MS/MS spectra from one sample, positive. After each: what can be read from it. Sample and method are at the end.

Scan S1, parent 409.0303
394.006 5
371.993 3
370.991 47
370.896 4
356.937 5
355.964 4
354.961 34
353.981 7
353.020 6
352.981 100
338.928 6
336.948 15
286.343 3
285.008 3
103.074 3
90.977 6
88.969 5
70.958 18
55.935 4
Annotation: Likely inorganic or metal-containing ion. Estimated probability 0.80. Retention time: 7.3 min.

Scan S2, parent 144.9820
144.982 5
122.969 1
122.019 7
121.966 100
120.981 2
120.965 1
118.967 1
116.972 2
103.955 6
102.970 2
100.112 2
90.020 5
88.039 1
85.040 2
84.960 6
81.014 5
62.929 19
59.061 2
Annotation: Likely inorganic or metal-containing ion. Estimated probability 0.80. Retention time: 7.6 min.

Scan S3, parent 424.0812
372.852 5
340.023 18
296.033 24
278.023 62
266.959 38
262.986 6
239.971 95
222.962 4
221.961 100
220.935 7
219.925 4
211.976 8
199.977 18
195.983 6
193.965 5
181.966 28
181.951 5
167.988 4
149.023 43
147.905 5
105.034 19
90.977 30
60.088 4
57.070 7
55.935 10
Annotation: Likely inorganic or metal-containing ion. Estimated probability 0.80. Retention time: 8.1 min.

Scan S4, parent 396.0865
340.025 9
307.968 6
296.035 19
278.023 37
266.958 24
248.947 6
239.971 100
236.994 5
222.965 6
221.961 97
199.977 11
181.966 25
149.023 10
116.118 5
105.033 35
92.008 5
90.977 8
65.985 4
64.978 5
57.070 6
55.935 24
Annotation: Likely inorganic or metal-containing ion. Estimated probability 0.80. Retention time: 8.1 min.

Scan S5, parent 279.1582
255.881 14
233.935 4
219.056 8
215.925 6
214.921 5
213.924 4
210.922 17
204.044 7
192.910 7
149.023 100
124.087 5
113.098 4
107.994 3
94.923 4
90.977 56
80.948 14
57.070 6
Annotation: Ion C16H23O4+, likely [M+H]+ of C16H22O4; structure open. Retention time: 8.8 min.

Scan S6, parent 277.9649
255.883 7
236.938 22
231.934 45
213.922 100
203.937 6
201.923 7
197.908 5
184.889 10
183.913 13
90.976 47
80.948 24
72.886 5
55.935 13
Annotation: Likely inorganic or metal-containing ion. Estimated probability 0.80. Retention time: 9.1 min.

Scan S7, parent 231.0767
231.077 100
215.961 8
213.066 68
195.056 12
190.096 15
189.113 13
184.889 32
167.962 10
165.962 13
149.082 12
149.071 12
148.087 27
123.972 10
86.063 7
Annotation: Precursor loses H2O to 213.066, 2 H2O to 195.056. Retention time: 9.2 min.

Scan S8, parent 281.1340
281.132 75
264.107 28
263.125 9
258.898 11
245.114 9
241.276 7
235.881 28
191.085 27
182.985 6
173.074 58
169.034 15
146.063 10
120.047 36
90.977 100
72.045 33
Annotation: Precursor loses NH3 to 264.107. Retention time: 9.4 min.

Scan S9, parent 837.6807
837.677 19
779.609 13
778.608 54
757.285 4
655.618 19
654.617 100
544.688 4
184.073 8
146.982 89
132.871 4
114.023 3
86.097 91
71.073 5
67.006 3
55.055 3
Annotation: Likely the lipid SM 42:1;O2 (C47H95N2O6P, [M+Na]+). Estimated probability 0.82. Retention time: 9.9 min.
Peak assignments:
- 837.677 precursor
- 778.608 C44H86NNaO6P+ (C3H9N lost)
- 146.982 C2H5NaO4P+
- 86.097 C5H12N+

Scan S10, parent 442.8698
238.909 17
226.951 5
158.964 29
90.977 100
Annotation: Likely inorganic or metal-containing ion. Estimated probability 0.80. Retention time: 10.1 min.

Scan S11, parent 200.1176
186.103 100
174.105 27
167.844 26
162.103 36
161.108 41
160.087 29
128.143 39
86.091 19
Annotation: Tentative composition C12H14N3+. Estimated probability 0.51. Retention time: 12.7 min.
Peak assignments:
- 186.103 C11H12N3+ (CH2 lost)
- 162.103 C9H12N3+ (C3H2 lost)
- 161.108 C10H13N2+ (C2HN lost)
- 160.087 C9H10N3+ (C3H4 lost)

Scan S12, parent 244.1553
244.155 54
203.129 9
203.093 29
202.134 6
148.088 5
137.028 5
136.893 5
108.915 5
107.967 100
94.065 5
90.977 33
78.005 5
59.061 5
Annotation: Tentative composition C13H18N5+. Another ion of the same compound would help confirm this. Retention time: 12.7 min.

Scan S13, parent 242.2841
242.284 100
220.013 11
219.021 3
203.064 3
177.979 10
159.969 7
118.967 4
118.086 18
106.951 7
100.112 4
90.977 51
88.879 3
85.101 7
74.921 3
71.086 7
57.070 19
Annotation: Composition C16H36N+; not identified further. Retention time: 12.8 min.

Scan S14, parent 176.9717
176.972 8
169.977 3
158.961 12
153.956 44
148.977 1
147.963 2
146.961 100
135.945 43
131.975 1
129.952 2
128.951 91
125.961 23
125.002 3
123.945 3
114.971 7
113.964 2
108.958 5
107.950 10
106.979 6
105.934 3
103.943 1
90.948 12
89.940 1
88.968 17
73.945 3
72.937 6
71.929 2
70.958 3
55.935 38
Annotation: Likely inorganic or metal-containing ion. Estimated probability 0.80. Retention time: 13.9 min.

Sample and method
Acquired on: Q Exactive
Run type: blank
Method: Luna 1.6 um C18 PS
Data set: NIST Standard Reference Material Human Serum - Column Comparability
